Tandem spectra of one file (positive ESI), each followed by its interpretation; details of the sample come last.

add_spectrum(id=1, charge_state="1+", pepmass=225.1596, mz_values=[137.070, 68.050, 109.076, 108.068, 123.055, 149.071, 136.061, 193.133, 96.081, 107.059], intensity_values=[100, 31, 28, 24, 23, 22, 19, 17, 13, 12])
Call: Ion C12H21N2O2+, likely [M+H]+ of C12H20N2O2; structure open. Class: Diazines. Estimated probability 0.84. Retention time: 12.6 min.
Possible structures for C12H20N2O2 [M+H]+ (probability): 0.50 Aspergillic acid, CCC(C)c1cnc(CC(C)C)c(=O)n1O; 0.09 3,6-di(butan-2-yl)-1-hydroxypyrazin-2-one, CCC(C)c1ncc(C(C)CC)n(O)c1=O; 0.41 not listed
Annotated peaks: 193.133 = C11H17N2O+ loss of CH4O; 137.070 = C7H9N2O+ loss of C5H12O; 123.055 = C6H7N2O+ loss of C6H14O; 109.076 = C6H9N2+ loss of C6H12O2; 108.068 = C6H8N2+•; 96.081 = C6H10N+ loss of C6H11NO2; 68.050 = C4H6N+ loss of C8H15NO2

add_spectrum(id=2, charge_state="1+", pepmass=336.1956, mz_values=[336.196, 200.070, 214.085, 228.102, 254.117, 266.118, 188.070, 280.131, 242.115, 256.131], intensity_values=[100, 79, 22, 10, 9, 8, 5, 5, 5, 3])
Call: Tentatively CC=CC1Oc2c(-c3ccccc3)c[nH]c(=O)c2C2C(C)CCCC12 (C22H25NO2, [M+H]+). Estimated probability 0.58. Retention time: 12.7 min.
Possible structures for C22H25NO2 [M+H]+ (probability): 0.58 CC=CC1Oc2c(-c3ccccc3)c[nH]c(=O)c2C2C(C)CCCC12; 0.03 CC1CCCC2C=CC(C)C3(C(=O)NC=C(c4ccccc4)C3=O)C12; 0.39 not listed
Annotated peaks: 336.196 = C22H26NO2+ (precursor); 254.117 = C16H16NO2+ loss of C6H10; 228.102 = C14H14NO2+ loss of C8H12; 214.085 = C13H12NO2+ loss of C9H14; 200.070 = C12H10NO2+ loss of C10H16; 188.070 = C11H10NO2+ loss of C11H16

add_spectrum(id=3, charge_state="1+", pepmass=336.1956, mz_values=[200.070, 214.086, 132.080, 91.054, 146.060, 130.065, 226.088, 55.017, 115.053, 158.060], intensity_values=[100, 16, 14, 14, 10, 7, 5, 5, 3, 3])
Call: [M+H]+ of C22H25NO2; a weak lead is CC=CC1Oc2c(-c3ccccc3)c[nH]c(=O)c2C2C(C)CCCC12 or something close to it. Estimated probability 0.51. Retention time: 12.7 min.
Possible structures for C22H25NO2 [M+H]+ (probability): 0.34 CC=CC1Oc2c(-c3ccccc3)c[nH]c(=O)c2C2C(C)CCCC12; 0.13 CC1CCCC2C=CC(C)C3(C(=O)NC=C(c4ccccc4)C3=O)C12; 0.03 CC=CC1Oc2c(-c3ccccc3)c[nH]c(=O)c2C2CC(C)CCC12; 0.03 C=C1CC(C)CC2(C)C(C)Oc3c(-c4ccccc4)c[nH]c(=O)c3C12 (in silico); 0.47 not listed
Annotated peaks: 214.086 = C13H12NO2+ loss of C9H14; 200.070 = C12H10NO2+ loss of C10H16; 146.060 = C9H8NO+ loss of C13H18O; 132.080 = C9H10N+; 130.065 = C9H8N+; 91.054 = C7H7+; 55.017 = C3H3O+

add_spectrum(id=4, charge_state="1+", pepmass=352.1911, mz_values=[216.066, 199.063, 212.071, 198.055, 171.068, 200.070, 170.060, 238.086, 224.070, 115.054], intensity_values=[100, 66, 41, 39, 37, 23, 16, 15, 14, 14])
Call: Ion formula probably C22H26NO3+. Estimated probability 0.81. Retention time: 12.7 min.
Annotated peaks: 238.086 = C15H12NO2+ loss of C7H14O; 224.070 = C14H10NO2+ loss of C8H16O; 216.066 = C12H10NO3+ loss of C10H16; 212.071 = C13H10NO2+ loss of C9H16O; 200.070 = C12H10NO2+ loss of C10H16O; 199.063 = C12H9NO2+•; 198.055 = C12H8NO2+ loss of C10H18O; 171.068 = C11H9NO+•; 170.060 = C11H8NO+ loss of C11H18O2; 115.054 = C9H7+

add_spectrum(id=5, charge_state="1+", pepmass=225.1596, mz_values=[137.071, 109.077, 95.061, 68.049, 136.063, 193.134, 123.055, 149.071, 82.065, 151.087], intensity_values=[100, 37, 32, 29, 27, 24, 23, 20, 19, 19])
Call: Ion C12H21N2O2+, likely [M+H]+ of C12H20N2O2; structure open. Estimated probability 0.83. Retention time: 12.7 min.
Possible structures for C12H20N2O2 [M+H]+ (probability): 0.50 Aspergillic acid, CCC(C)c1cnc(CC(C)C)c(=O)n1O; 0.09 3,6-di(butan-2-yl)-1-hydroxypyrazin-2-one, CCC(C)c1ncc(C(C)CC)n(O)c1=O; 0.41 not listed
Annotated peaks: 151.087 = C8H11N2O+ loss of C4H10O; 137.071 = C7H9N2O+ loss of C5H12O; 136.063 = C7H8N2O+•; 123.055 = C6H7N2O+ loss of C6H14O; 109.077 = C6H9N2+ loss of C6H12O2; 95.061 = C5H7N2+ loss of C7H14O2; 82.065 = C5H8N+ loss of C7H13NO2; 68.049 = C4H6N+ loss of C8H15NO2

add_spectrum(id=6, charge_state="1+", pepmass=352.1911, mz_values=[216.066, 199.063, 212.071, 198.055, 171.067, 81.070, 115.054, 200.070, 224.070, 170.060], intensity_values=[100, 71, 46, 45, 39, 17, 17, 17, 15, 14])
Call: Ion formula probably C22H26NO3+. Estimated probability 0.81. Retention time: 12.7 min.
Annotated peaks: 224.070 = C14H10NO2+ loss of C8H16O; 216.066 = C12H10NO3+ loss of C10H16; 212.071 = C13H10NO2+ loss of C9H16O; 200.070 = C12H10NO2+ loss of C10H16O; 199.063 = C12H9NO2+•; 198.055 = C12H8NO2+ loss of C10H18O; 171.067 = C11H9NO+•; 170.060 = C11H8NO+ loss of C11H18O2; 115.054 = C9H7+; 81.070 = C6H9+

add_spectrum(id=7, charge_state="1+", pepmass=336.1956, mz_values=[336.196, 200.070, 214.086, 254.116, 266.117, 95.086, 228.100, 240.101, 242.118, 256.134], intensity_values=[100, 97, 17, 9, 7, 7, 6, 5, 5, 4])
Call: Tentatively CC=CC1Oc2c(-c3ccccc3)c[nH]c(=O)c2C2C(C)CCCC12 (C22H25NO2, [M+H]+). Estimated probability 0.58. Retention time: 12.7 min.
Possible structures for C22H25NO2 [M+H]+ (probability): 0.58 CC=CC1Oc2c(-c3ccccc3)c[nH]c(=O)c2C2C(C)CCCC12; 0.03 CC1CCCC2C=CC(C)C3(C(=O)NC=C(c4ccccc4)C3=O)C12; 0.39 not listed
Annotated peaks: 336.196 = C22H26NO2+ (precursor); 266.117 = C17H16NO2+ loss of C5H10; 254.116 = C16H16NO2+ loss of C6H10; 242.118 = C15H16NO2+ loss of C7H10; 240.101 = C15H14NO2+ loss of C7H12; 228.100 = C14H14NO2+ loss of C8H12; 214.086 = C13H12NO2+ loss of C9H14; 200.070 = C12H10NO2+ loss of C10H16; 95.086 = C7H11+

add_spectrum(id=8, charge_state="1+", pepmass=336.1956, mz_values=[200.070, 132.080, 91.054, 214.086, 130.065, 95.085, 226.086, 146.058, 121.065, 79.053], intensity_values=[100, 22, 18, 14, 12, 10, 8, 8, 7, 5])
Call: [M+H]+ of C22H25NO2; a weak lead is CC=CC1Oc2c(-c3ccccc3)c[nH]c(=O)c2C2C(C)CCCC12 or something close to it. Estimated probability 0.51. Retention time: 12.7 min.
Possible structures for C22H25NO2 [M+H]+ (probability): 0.34 CC=CC1Oc2c(-c3ccccc3)c[nH]c(=O)c2C2C(C)CCCC12; 0.13 CC1CCCC2C=CC(C)C3(C(=O)NC=C(c4ccccc4)C3=O)C12; 0.03 CC=CC1Oc2c(-c3ccccc3)c[nH]c(=O)c2C2CC(C)CCC12; 0.03 C=C1CC(C)CC2(C)C(C)Oc3c(-c4ccccc4)c[nH]c(=O)c3C12 (in silico); 0.47 not listed
Annotated peaks: 226.086 = C14H12NO2+ loss of C8H14; 214.086 = C13H12NO2+ loss of C9H14; 200.070 = C12H10NO2+ loss of C10H16; 132.080 = C9H10N+; 130.065 = C9H8N+; 121.065 = C8H9O+; 95.085 = C7H11+; 91.054 = C7H7+; 79.053 = C6H7+

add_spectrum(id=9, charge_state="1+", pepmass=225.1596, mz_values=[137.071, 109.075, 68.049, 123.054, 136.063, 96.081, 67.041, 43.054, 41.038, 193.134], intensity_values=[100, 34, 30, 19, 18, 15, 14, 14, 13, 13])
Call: Ion C12H21N2O2+, likely [M+H]+ of C12H20N2O2; structure open. Estimated probability 0.83. Retention time: 12.7 min.
Possible structures for C12H20N2O2 [M+H]+ (probability): 0.50 Aspergillic acid, CCC(C)c1cnc(CC(C)C)c(=O)n1O; 0.09 3,6-di(butan-2-yl)-1-hydroxypyrazin-2-one, CCC(C)c1ncc(C(C)CC)n(O)c1=O; 0.41 not listed
Annotated peaks: 137.071 = C7H9N2O+ loss of C5H12O; 136.063 = C7H8N2O+•; 96.081 = C6H10N+ loss of C6H11NO2; 68.049 = C4H6N+ loss of C8H15NO2; 43.054 = C3H7+ loss of C9H14N2O2; 41.038 = C3H5+ loss of C9H16N2O2

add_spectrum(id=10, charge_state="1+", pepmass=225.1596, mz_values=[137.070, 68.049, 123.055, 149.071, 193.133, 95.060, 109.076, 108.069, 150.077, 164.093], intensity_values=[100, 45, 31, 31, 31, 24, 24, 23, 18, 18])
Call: Ion C12H21N2O2+, likely [M+H]+ of C12H20N2O2; structure open. Estimated probability 0.82. Retention time: 12.8 min.
Possible structures for C12H20N2O2 [M+H]+ (probability): 0.50 Aspergillic acid, CCC(C)c1cnc(CC(C)C)c(=O)n1O; 0.09 3,6-di(butan-2-yl)-1-hydroxypyrazin-2-one, CCC(C)c1ncc(C(C)CC)n(O)c1=O; 0.41 not listed
Annotated peaks: 193.133 = C11H17N2O+ loss of CH4O; 164.093 = C9H12N2O+•; 150.077 = C8H10N2O+•; 137.070 = C7H9N2O+ loss of C5H12O; 123.055 = C6H7N2O+ loss of C6H14O; 109.076 = C6H9N2+ loss of C6H12O2; 108.069 = C6H8N2+•; 95.060 = C5H7N2+ loss of C7H14O2; 68.049 = C4H6N+ loss of C8H15NO2

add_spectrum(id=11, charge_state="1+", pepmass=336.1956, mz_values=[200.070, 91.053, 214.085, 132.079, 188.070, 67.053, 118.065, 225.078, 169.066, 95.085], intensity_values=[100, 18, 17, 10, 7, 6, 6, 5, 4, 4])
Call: [M+H]+ of C22H25NO2; a weak lead is CC=CC1Oc2c(-c3ccccc3)c[nH]c(=O)c2C2C(C)CCCC12 or something close to it. Estimated probability 0.51. Retention time: 12.8 min.
Possible structures for C22H25NO2 [M+H]+ (probability): 0.34 CC=CC1Oc2c(-c3ccccc3)c[nH]c(=O)c2C2C(C)CCCC12; 0.13 CC1CCCC2C=CC(C)C3(C(=O)NC=C(c4ccccc4)C3=O)C12; 0.03 CC=CC1Oc2c(-c3ccccc3)c[nH]c(=O)c2C2CC(C)CCC12; 0.03 C=C1CC(C)CC2(C)C(C)Oc3c(-c4ccccc4)c[nH]c(=O)c3C12 (in silico); 0.47 not listed
Annotated peaks: 214.085 = C13H12NO2+ loss of C9H14; 200.070 = C12H10NO2+ loss of C10H16; 188.070 = C11H10NO2+ loss of C11H16; 118.065 = C8H8N+; 95.085 = C7H11+; 91.053 = C7H7+; 67.053 = C5H7+

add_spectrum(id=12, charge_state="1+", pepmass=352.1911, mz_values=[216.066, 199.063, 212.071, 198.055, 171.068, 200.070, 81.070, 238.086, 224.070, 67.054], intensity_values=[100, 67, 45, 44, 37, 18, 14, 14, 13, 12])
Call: Ion formula probably C22H26NO3+. Estimated probability 0.81. Retention time: 12.8 min.
Annotated peaks: 238.086 = C15H12NO2+ loss of C7H14O; 224.070 = C14H10NO2+ loss of C8H16O; 216.066 = C12H10NO3+ loss of C10H16; 212.071 = C13H10NO2+ loss of C9H16O; 200.070 = C12H10NO2+ loss of C10H16O; 199.063 = C12H9NO2+•; 198.055 = C12H8NO2+ loss of C10H18O; 171.068 = C11H9NO+•; 81.070 = C6H9+; 67.054 = C5H7+

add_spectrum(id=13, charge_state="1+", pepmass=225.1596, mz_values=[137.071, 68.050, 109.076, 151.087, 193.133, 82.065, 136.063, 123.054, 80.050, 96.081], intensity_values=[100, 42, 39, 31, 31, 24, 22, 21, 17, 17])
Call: Ion C12H21N2O2+, likely [M+H]+ of C12H20N2O2; structure open. Estimated probability 0.83. Retention time: 12.8 min.
Possible structures for C12H20N2O2 [M+H]+ (probability): 0.50 Aspergillic acid, CCC(C)c1cnc(CC(C)C)c(=O)n1O; 0.09 3,6-di(butan-2-yl)-1-hydroxypyrazin-2-one, CCC(C)c1ncc(C(C)CC)n(O)c1=O; 0.41 not listed
Annotated peaks: 193.133 = C11H17N2O+ loss of CH4O; 151.087 = C8H11N2O+ loss of C4H10O; 137.071 = C7H9N2O+ loss of C5H12O; 136.063 = C7H8N2O+•; 123.054 = C6H7N2O+ loss of C6H14O; 109.076 = C6H9N2+ loss of C6H12O2; 96.081 = C6H10N+ loss of C6H11NO2; 82.065 = C5H8N+ loss of C7H13NO2; 80.050 = C5H6N+ loss of C7H15NO2; 68.050 = C4H6N+ loss of C8H15NO2

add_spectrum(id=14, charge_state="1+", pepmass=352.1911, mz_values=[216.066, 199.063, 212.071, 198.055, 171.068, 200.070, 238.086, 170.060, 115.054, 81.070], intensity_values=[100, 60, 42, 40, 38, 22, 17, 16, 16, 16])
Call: Ion formula probably C22H26NO3+. Estimated probability 0.81. Retention time: 12.8 min.
Annotated peaks: 238.086 = C15H12NO2+ loss of C7H14O; 216.066 = C12H10NO3+ loss of C10H16; 212.071 = C13H10NO2+ loss of C9H16O; 200.070 = C12H10NO2+ loss of C10H16O; 199.063 = C12H9NO2+•; 198.055 = C12H8NO2+ loss of C10H18O; 171.068 = C11H9NO+•; 170.060 = C11H8NO+ loss of C11H18O2; 115.054 = C9H7+; 81.070 = C6H9+

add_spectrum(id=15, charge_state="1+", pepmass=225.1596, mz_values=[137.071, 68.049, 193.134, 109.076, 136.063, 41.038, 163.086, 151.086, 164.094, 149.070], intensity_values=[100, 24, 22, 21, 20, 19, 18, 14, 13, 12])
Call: Ion C12H21N2O2+, likely [M+H]+ of C12H20N2O2; structure open. Class: Diazines. Estimated probability 0.84. Retention time: 12.8 min.
Possible structures for C12H20N2O2 [M+H]+ (probability): 0.50 Aspergillic acid, CCC(C)c1cnc(CC(C)C)c(=O)n1O; 0.09 3,6-di(butan-2-yl)-1-hydroxypyrazin-2-one, CCC(C)c1ncc(C(C)CC)n(O)c1=O; 0.41 not listed
Annotated peaks: 193.134 = C11H17N2O+ loss of CH4O; 164.094 = C9H12N2O+•; 163.086 = C9H11N2O+ loss of C3H10O; 151.086 = C8H11N2O+ loss of C4H10O; 137.071 = C7H9N2O+ loss of C5H12O; 136.063 = C7H8N2O+•; 109.076 = C6H9N2+ loss of C6H12O2; 68.049 = C4H6N+ loss of C8H15NO2; 41.038 = C3H5+ loss of C9H16N2O2

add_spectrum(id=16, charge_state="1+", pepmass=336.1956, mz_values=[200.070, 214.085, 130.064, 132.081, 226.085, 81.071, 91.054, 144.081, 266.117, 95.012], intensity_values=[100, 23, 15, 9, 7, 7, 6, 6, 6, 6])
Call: [M+H]+ of C22H25NO2; a weak lead is CC=CC1Oc2c(-c3ccccc3)c[nH]c(=O)c2C2C(C)CCCC12 or something close to it. Estimated probability 0.51. Retention time: 12.9 min.
Possible structures for C22H25NO2 [M+H]+ (probability): 0.34 CC=CC1Oc2c(-c3ccccc3)c[nH]c(=O)c2C2C(C)CCCC12; 0.13 CC1CCCC2C=CC(C)C3(C(=O)NC=C(c4ccccc4)C3=O)C12; 0.03 CC=CC1Oc2c(-c3ccccc3)c[nH]c(=O)c2C2CC(C)CCC12; 0.03 C=C1CC(C)CC2(C)C(C)Oc3c(-c4ccccc4)c[nH]c(=O)c3C12 (in silico); 0.47 not listed
Annotated peaks: 266.117 = C17H16NO2+ loss of C5H10; 226.085 = C14H12NO2+ loss of C8H14; 214.085 = C13H12NO2+ loss of C9H14; 200.070 = C12H10NO2+ loss of C10H16; 144.081 = C10H10N+ loss of C12H16O2; 132.081 = C9H10N+; 130.064 = C9H8N+; 95.012 = C5H3O2+; 91.054 = C7H7+; 81.071 = C6H9+

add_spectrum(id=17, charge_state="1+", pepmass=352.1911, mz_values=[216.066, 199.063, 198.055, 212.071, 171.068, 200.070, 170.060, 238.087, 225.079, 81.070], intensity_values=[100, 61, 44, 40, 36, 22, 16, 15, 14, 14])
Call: Ion formula probably C22H26NO3+. Estimated probability 0.81. Retention time: 12.9 min.
Annotated peaks: 238.087 = C15H12NO2+ loss of C7H14O; 225.079 = C14H11NO2+•; 216.066 = C12H10NO3+ loss of C10H16; 212.071 = C13H10NO2+ loss of C9H16O; 200.070 = C12H10NO2+ loss of C10H16O; 199.063 = C12H9NO2+•; 198.055 = C12H8NO2+ loss of C10H18O; 171.068 = C11H9NO+•; 170.060 = C11H8NO+ loss of C11H18O2; 81.070 = C6H9+

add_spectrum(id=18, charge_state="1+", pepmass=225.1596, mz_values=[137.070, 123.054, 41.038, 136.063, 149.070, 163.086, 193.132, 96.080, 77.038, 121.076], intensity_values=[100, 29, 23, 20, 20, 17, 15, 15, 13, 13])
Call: Ion C12H21N2O2+, likely [M+H]+ of C12H20N2O2; structure open. Estimated probability 0.83. Retention time: 12.9 min.
Possible structures for C12H20N2O2 [M+H]+ (probability): 0.50 Aspergillic acid, CCC(C)c1cnc(CC(C)C)c(=O)n1O; 0.09 3,6-di(butan-2-yl)-1-hydroxypyrazin-2-one, CCC(C)c1ncc(C(C)CC)n(O)c1=O; 0.41 not listed
Annotated peaks: 163.086 = C9H11N2O+ loss of C3H10O; 137.070 = C7H9N2O+ loss of C5H12O; 136.063 = C7H8N2O+•; 123.054 = C6H7N2O+ loss of C6H14O; 121.076 = C7H9N2+ loss of C5H12O2; 96.080 = C6H10N+ loss of C6H11NO2; 77.038 = C6H5+ loss of C6H16N2O2; 41.038 = C3H5+ loss of C9H16N2O2

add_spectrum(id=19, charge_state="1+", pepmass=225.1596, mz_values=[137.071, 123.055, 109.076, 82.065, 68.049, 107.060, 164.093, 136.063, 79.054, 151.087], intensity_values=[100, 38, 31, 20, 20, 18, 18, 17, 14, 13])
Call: Ion C12H21N2O2+, likely [M+H]+ of C12H20N2O2; structure open. Estimated probability 0.82. Retention time: 12.9 min.
Possible structures for C12H20N2O2 [M+H]+ (probability): 0.50 Aspergillic acid, CCC(C)c1cnc(CC(C)C)c(=O)n1O; 0.09 3,6-di(butan-2-yl)-1-hydroxypyrazin-2-one, CCC(C)c1ncc(C(C)CC)n(O)c1=O; 0.41 not listed
Annotated peaks: 164.093 = C9H12N2O+•; 151.087 = C8H11N2O+ loss of C4H10O; 137.071 = C7H9N2O+ loss of C5H12O; 136.063 = C7H8N2O+•; 123.055 = C6H7N2O+ loss of C6H14O; 109.076 = C6H9N2+ loss of C6H12O2; 107.060 = C6H7N2+ loss of C6H14O2; 82.065 = C5H8N+ loss of C7H13NO2; 79.054 = C6H7+ loss of C6H14N2O2; 68.049 = C4H6N+ loss of C8H15NO2

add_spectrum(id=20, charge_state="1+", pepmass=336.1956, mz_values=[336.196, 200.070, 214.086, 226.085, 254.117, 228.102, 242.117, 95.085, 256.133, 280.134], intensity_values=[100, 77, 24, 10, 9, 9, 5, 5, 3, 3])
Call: Tentatively CC=CC1Oc2c(-c3ccccc3)c[nH]c(=O)c2C2C(C)CCCC12 (C22H25NO2, [M+H]+). Estimated probability 0.59. Retention time: 12.9 min.
Possible structures for C22H25NO2 [M+H]+ (probability): 0.59 CC=CC1Oc2c(-c3ccccc3)c[nH]c(=O)c2C2C(C)CCCC12; 0.03 CC1CCCC2C=CC(C)C3(C(=O)NC=C(c4ccccc4)C3=O)C12; 0.38 not listed
Annotated peaks: 336.196 = C22H26NO2+ (precursor); 280.134 = C18H18NO2+ loss of C4H8; 256.133 = C16H18NO2+ loss of C6H8; 254.117 = C16H16NO2+ loss of C6H10; 242.117 = C15H16NO2+ loss of C7H10; 228.102 = C14H14NO2+ loss of C8H12; 226.085 = C14H12NO2+ loss of C8H14; 214.086 = C13H12NO2+ loss of C9H14; 200.070 = C12H10NO2+ loss of C10H16; 95.085 = C7H11+

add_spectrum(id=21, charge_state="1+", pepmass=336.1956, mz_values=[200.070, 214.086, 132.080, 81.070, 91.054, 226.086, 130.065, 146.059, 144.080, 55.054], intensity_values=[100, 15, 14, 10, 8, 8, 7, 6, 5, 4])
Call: [M+H]+ of C22H25NO2; a weak lead is CC=CC1Oc2c(-c3ccccc3)c[nH]c(=O)c2C2C(C)CCCC12 or something close to it. Estimated probability 0.51. Retention time: 12.9 min.
Possible structures for C22H25NO2 [M+H]+ (probability): 0.34 CC=CC1Oc2c(-c3ccccc3)c[nH]c(=O)c2C2C(C)CCCC12; 0.13 CC1CCCC2C=CC(C)C3(C(=O)NC=C(c4ccccc4)C3=O)C12; 0.03 CC=CC1Oc2c(-c3ccccc3)c[nH]c(=O)c2C2CC(C)CCC12; 0.03 C=C1CC(C)CC2(C)C(C)Oc3c(-c4ccccc4)c[nH]c(=O)c3C12 (in silico); 0.47 not listed
Annotated peaks: 226.086 = C14H12NO2+ loss of C8H14; 214.086 = C13H12NO2+ loss of C9H14; 200.070 = C12H10NO2+ loss of C10H16; 146.059 = C9H8NO+ loss of C13H18O; 144.080 = C10H10N+ loss of C12H16O2; 132.080 = C9H10N+; 130.065 = C9H8N+; 91.054 = C7H7+; 81.070 = C6H9+; 55.054 = C4H7+

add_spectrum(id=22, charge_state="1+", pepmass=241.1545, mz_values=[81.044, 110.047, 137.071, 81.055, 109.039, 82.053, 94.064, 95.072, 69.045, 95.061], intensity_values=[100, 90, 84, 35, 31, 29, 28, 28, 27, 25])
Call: Ion C12H21N2O3+, likely [M+H]+ of C12H20N2O3; structure open. Class: Diazines. Estimated probability 0.89. Retention time: 12.9 min.
Possible structures for C12H20N2O3 [M+H]+ (probability): 0.23 CCC(C)(O)c1cnc(CC(C)C)c(=O)n1O; 0.19 Neohydroxyaspergillic Acid, CC(C)Cc1ncc(C(O)C(C)C)n(O)c1=O; 0.58 not listed
Annotated peaks: 137.071 = C7H9N2O+ loss of C5H12O2; 110.047 = C5H6N2O+•; 109.039 = C5H5N2O+ loss of C7H16O2; 95.061 = C5H7N2+ loss of C7H14O3; 81.044 = C4H5N2+ loss of C8H16O3; 69.045 = C3H5N2+ loss of C9H16O3

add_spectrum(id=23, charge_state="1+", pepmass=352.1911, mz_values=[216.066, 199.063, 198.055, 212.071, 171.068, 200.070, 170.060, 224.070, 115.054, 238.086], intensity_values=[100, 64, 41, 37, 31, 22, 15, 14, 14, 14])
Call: Ion formula probably C22H26NO3+. Estimated probability 0.81. Retention time: 12.9 min.
Annotated peaks: 238.086 = C15H12NO2+ loss of C7H14O; 224.070 = C14H10NO2+ loss of C8H16O; 216.066 = C12H10NO3+ loss of C10H16; 212.071 = C13H10NO2+ loss of C9H16O; 200.070 = C12H10NO2+ loss of C10H16O; 199.063 = C12H9NO2+•; 198.055 = C12H8NO2+ loss of C10H18O; 171.068 = C11H9NO+•; 170.060 = C11H8NO+ loss of C11H18O2; 115.054 = C9H7+

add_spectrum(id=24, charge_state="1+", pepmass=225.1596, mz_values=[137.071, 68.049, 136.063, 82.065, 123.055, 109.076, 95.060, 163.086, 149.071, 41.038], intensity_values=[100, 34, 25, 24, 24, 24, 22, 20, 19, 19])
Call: Ion C12H21N2O2+, likely [M+H]+ of C12H20N2O2; structure open. Estimated probability 0.83. Retention time: 13.0 min.
Possible structures for C12H20N2O2 [M+H]+ (probability): 0.50 Aspergillic acid, CCC(C)c1cnc(CC(C)C)c(=O)n1O; 0.09 3,6-di(butan-2-yl)-1-hydroxypyrazin-2-one, CCC(C)c1ncc(C(C)CC)n(O)c1=O; 0.41 not listed
Annotated peaks: 163.086 = C9H11N2O+ loss of C3H10O; 137.071 = C7H9N2O+ loss of C5H12O; 136.063 = C7H8N2O+•; 123.055 = C6H7N2O+ loss of C6H14O; 109.076 = C6H9N2+ loss of C6H12O2; 95.060 = C5H7N2+ loss of C7H14O2; 82.065 = C5H8N+ loss of C7H13NO2; 68.049 = C4H6N+ loss of C8H15NO2; 41.038 = C3H5+ loss of C9H16N2O2

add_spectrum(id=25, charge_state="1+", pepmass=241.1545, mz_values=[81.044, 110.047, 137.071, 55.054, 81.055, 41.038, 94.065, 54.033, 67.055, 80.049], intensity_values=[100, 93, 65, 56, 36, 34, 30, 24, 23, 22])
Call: Ion C12H21N2O3+, likely [M+H]+ of C12H20N2O3; structure open. Class: Diazines. Estimated probability 0.89. Retention time: 13.0 min.
Possible structures for C12H20N2O3 [M+H]+ (probability): 0.23 CCC(C)(O)c1cnc(CC(C)C)c(=O)n1O; 0.19 Neohydroxyaspergillic Acid, CC(C)Cc1ncc(C(O)C(C)C)n(O)c1=O; 0.58 not listed
Annotated peaks: 137.071 = C7H9N2O+ loss of C5H12O2; 110.047 = C5H6N2O+•; 94.065 = C6H8N+ loss of C6H13NO3; 81.044 = C4H5N2+ loss of C8H16O3; 80.049 = C5H6N+ loss of C7H15NO3; 67.055 = C5H7+ loss of C7H14N2O3; 55.054 = C4H7+ loss of C8H14N2O3; 54.033 = C3H4N+ loss of C9H17NO3; 41.038 = C3H5+

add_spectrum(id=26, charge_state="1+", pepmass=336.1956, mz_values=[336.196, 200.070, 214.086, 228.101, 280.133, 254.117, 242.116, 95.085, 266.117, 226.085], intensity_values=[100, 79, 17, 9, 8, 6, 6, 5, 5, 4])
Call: Tentatively CC=CC1Oc2c(-c3ccccc3)c[nH]c(=O)c2C2C(C)CCCC12 (C22H25NO2, [M+H]+). Estimated probability 0.58. Retention time: 13.0 min.
Possible structures for C22H25NO2 [M+H]+ (probability): 0.58 CC=CC1Oc2c(-c3ccccc3)c[nH]c(=O)c2C2C(C)CCCC12; 0.03 CC1CCCC2C=CC(C)C3(C(=O)NC=C(c4ccccc4)C3=O)C12; 0.39 not listed
Annotated peaks: 336.196 = C22H26NO2+ (precursor); 280.133 = C18H18NO2+ loss of C4H8; 266.117 = C17H16NO2+ loss of C5H10; 254.117 = C16H16NO2+ loss of C6H10; 242.116 = C15H16NO2+ loss of C7H10; 228.101 = C14H14NO2+ loss of C8H12; 214.086 = C13H12NO2+ loss of C9H14; 200.070 = C12H10NO2+ loss of C10H16; 95.085 = C7H11+

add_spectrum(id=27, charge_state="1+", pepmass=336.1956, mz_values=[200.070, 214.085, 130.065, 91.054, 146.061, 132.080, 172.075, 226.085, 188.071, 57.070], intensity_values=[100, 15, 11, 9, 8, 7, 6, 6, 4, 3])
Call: [M+H]+ of C22H25NO2; a weak lead is CC=CC1Oc2c(-c3ccccc3)c[nH]c(=O)c2C2C(C)CCCC12 or something close to it. Estimated probability 0.51. Retention time: 13.0 min.
Possible structures for C22H25NO2 [M+H]+ (probability): 0.35 CC=CC1Oc2c(-c3ccccc3)c[nH]c(=O)c2C2C(C)CCCC12; 0.13 CC1CCCC2C=CC(C)C3(C(=O)NC=C(c4ccccc4)C3=O)C12; 0.03 CC=CC1Oc2c(-c3ccccc3)c[nH]c(=O)c2C2CC(C)CCC12; 0.03 C=C1CC(C)CC2(C)C(C)Oc3c(-c4ccccc4)c[nH]c(=O)c3C12 (in silico); 0.46 not listed
Annotated peaks: 226.085 = C14H12NO2+ loss of C8H14; 214.085 = C13H12NO2+ loss of C9H14; 200.070 = C12H10NO2+ loss of C10H16; 172.075 = C11H10NO+ loss of C11H16O; 146.061 = C9H8NO+ loss of C13H18O; 132.080 = C9H10N+; 130.065 = C9H8N+; 91.054 = C7H7+

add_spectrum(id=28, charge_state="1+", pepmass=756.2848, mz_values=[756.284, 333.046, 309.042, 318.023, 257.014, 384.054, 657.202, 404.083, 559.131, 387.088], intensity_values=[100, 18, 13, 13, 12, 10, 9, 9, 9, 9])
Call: Ranked ion formulas (unconfirmed): C38H46NO15+ 0.67. The first would be C38H45NO15 as [M+H]+. If C38H46NO15+: fragment formulas: 404.083 C15H18NO12+, 384.054 C15H14NO11+, 333.046 C12H13O11+, 318.023 C14H8NO8+, 257.014 C6H9O11+. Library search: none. Retention time: 13.0 min.

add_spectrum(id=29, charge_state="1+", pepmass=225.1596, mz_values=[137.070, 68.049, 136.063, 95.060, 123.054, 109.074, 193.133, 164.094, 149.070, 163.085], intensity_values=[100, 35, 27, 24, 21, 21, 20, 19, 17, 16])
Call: Ion C12H21N2O2+, likely [M+H]+ of C12H20N2O2; structure open. Class: Diazines. Estimated probability 0.84. Retention time: 13.0 min.
Possible structures for C12H20N2O2 [M+H]+ (probability): 0.50 Aspergillic acid, CCC(C)c1cnc(CC(C)C)c(=O)n1O; 0.09 3,6-di(butan-2-yl)-1-hydroxypyrazin-2-one, CCC(C)c1ncc(C(C)CC)n(O)c1=O; 0.41 not listed
Annotated peaks: 193.133 = C11H17N2O+ loss of CH4O; 164.094 = C9H12N2O+•; 137.070 = C7H9N2O+ loss of C5H12O; 136.063 = C7H8N2O+•; 123.054 = C6H7N2O+ loss of C6H14O; 95.060 = C5H7N2+ loss of C7H14O2; 68.049 = C4H6N+ loss of C8H15NO2

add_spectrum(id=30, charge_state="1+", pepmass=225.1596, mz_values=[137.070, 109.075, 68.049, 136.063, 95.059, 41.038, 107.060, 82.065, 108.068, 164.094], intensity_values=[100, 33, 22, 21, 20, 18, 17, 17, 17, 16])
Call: Ion C12H21N2O2+, likely [M+H]+ of C12H20N2O2; structure open. Estimated probability 0.83. Retention time: 13.0 min.
Possible structures for C12H20N2O2 [M+H]+ (probability): 0.50 Aspergillic acid, CCC(C)c1cnc(CC(C)C)c(=O)n1O; 0.09 3,6-di(butan-2-yl)-1-hydroxypyrazin-2-one, CCC(C)c1ncc(C(C)CC)n(O)c1=O; 0.41 not listed
Annotated peaks: 164.094 = C9H12N2O+•; 137.070 = C7H9N2O+ loss of C5H12O; 136.063 = C7H8N2O+•; 109.075 = C6H9N2+ loss of C6H12O2; 108.068 = C6H8N2+•; 107.060 = C6H7N2+ loss of C6H14O2; 95.059 = C5H7N2+ loss of C7H14O2; 82.065 = C5H8N+ loss of C7H13NO2; 68.049 = C4H6N+ loss of C8H15NO2; 41.038 = C3H5+ loss of C9H16N2O2

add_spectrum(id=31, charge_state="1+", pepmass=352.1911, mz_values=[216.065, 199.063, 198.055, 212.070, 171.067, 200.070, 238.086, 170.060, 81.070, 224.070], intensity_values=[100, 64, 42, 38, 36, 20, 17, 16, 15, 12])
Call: Ion formula probably C22H26NO3+. Estimated probability 0.81. Retention time: 13.0 min.
Annotated peaks: 238.086 = C15H12NO2+ loss of C7H14O; 224.070 = C14H10NO2+ loss of C8H16O; 216.065 = C12H10NO3+ loss of C10H16; 212.070 = C13H10NO2+ loss of C9H16O; 200.070 = C12H10NO2+ loss of C10H16O; 199.063 = C12H9NO2+•; 198.055 = C12H8NO2+ loss of C10H18O; 171.067 = C11H9NO+•; 170.060 = C11H8NO+ loss of C11H18O2; 81.070 = C6H9+

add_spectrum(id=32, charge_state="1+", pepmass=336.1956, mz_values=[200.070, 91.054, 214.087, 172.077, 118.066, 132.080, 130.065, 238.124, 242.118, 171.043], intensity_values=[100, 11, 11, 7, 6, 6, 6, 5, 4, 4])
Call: [M+H]+ of C22H25NO2; a weak lead is CC=CC1Oc2c(-c3ccccc3)c[nH]c(=O)c2C2C(C)CCCC12 or something close to it. Estimated probability 0.51. Retention time: 13.1 min.
Possible structures for C22H25NO2 [M+H]+ (probability): 0.34 CC=CC1Oc2c(-c3ccccc3)c[nH]c(=O)c2C2C(C)CCCC12; 0.13 CC1CCCC2C=CC(C)C3(C(=O)NC=C(c4ccccc4)C3=O)C12; 0.03 CC=CC1Oc2c(-c3ccccc3)c[nH]c(=O)c2C2CC(C)CCC12; 0.03 C=C1CC(C)CC2(C)C(C)Oc3c(-c4ccccc4)c[nH]c(=O)c3C12 (in silico); 0.47 not listed
Annotated peaks: 200.070 = C12H10NO2+ loss of C10H16; 132.080 = C9H10N+; 130.065 = C9H8N+; 118.066 = C8H8N+; 91.054 = C7H7+

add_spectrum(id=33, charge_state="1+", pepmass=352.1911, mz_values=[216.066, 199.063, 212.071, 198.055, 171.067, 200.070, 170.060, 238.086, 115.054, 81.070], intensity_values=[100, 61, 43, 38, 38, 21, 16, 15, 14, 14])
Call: Ion formula probably C22H26NO3+. Estimated probability 0.81. Retention time: 13.1 min.
Annotated peaks: 238.086 = C15H12NO2+ loss of C7H14O; 216.066 = C12H10NO3+ loss of C10H16; 212.071 = C13H10NO2+ loss of C9H16O; 200.070 = C12H10NO2+ loss of C10H16O; 199.063 = C12H9NO2+•; 198.055 = C12H8NO2+ loss of C10H18O; 171.067 = C11H9NO+•; 170.060 = C11H8NO+ loss of C11H18O2; 115.054 = C9H7+; 81.070 = C6H9+

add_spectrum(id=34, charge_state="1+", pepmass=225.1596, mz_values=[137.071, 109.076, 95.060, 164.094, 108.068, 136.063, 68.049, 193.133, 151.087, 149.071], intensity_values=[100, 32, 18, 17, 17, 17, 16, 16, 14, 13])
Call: Ion C12H21N2O2+, likely [M+H]+ of C12H20N2O2; structure open. Class: Diazines. Estimated probability 0.83. Retention time: 13.1 min.
Possible structures for C12H20N2O2 [M+H]+ (probability): 0.50 Aspergillic acid, CCC(C)c1cnc(CC(C)C)c(=O)n1O; 0.09 3,6-di(butan-2-yl)-1-hydroxypyrazin-2-one, CCC(C)c1ncc(C(C)CC)n(O)c1=O; 0.41 not listed
Annotated peaks: 193.133 = C11H17N2O+ loss of CH4O; 164.094 = C9H12N2O+•; 151.087 = C8H11N2O+ loss of C4H10O; 137.071 = C7H9N2O+ loss of C5H12O; 136.063 = C7H8N2O+•; 109.076 = C6H9N2+ loss of C6H12O2; 108.068 = C6H8N2+•; 95.060 = C5H7N2+ loss of C7H14O2; 68.049 = C4H6N+ loss of C8H15NO2

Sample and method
Organism: Aspergillus section Flavi
Instrument: Agilent Quadrupole Time-of-Flight LC/MS
Study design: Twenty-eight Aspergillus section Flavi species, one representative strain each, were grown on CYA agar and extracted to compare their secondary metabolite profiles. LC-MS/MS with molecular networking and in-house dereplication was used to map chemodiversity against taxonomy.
Run details: material: agar culture plugs; medium: Czapek yeast agar (CYA); time: 7 days; extract: isopropanol:ethyl acetate (1:3) with 1% formic acid
Dataset: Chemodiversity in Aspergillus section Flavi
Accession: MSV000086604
